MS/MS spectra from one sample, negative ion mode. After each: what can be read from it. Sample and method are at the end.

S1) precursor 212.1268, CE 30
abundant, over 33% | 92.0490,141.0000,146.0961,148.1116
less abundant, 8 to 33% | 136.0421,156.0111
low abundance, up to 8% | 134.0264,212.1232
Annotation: No formula scored well. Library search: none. The spectrum may be mixed. RT = 592 s

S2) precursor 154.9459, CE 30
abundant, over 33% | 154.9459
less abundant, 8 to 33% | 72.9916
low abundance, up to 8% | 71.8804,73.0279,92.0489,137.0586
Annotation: No formula scored well. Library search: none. RT = 593 s

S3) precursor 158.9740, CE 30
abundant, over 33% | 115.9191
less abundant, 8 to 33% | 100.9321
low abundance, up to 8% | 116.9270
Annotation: Likely inorganic or metal-containing ion. (p = 0.80). RT = 593 s

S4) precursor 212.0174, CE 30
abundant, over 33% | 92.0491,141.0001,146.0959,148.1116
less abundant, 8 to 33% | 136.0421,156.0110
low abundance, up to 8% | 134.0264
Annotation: No formula scored well. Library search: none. RT = 593 s

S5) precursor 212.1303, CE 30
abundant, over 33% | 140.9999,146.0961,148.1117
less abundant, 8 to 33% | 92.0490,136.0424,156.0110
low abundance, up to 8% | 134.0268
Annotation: Neutral losses: CH2O2 + H2O to 148.1117. No formula scored well. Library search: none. The spectrum may be mixed. RT = 593 s

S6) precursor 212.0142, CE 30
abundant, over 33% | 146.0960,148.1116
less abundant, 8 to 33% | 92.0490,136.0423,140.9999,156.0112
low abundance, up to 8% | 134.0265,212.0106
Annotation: No formula scored well. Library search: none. The spectrum may be mixed. RT = 594 s

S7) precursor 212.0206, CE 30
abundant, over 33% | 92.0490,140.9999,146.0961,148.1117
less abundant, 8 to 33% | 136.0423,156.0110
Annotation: No formula scored well. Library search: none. The spectrum may be mixed. RT = 594 s

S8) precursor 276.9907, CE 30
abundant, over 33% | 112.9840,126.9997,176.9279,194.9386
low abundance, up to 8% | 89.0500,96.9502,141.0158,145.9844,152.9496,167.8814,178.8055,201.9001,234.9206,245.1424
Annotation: Likely inorganic or metal-containing ion. (p = 0.80). RT = 594 s

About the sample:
Species: Homo sapiens
Mass spectrometer: Thermo Q Exactive Plus Orbitrap
This injection: method: CSH, negative mode; time: time point 1; material: jejunum lumen supernatant; factor: Time point 1
Project: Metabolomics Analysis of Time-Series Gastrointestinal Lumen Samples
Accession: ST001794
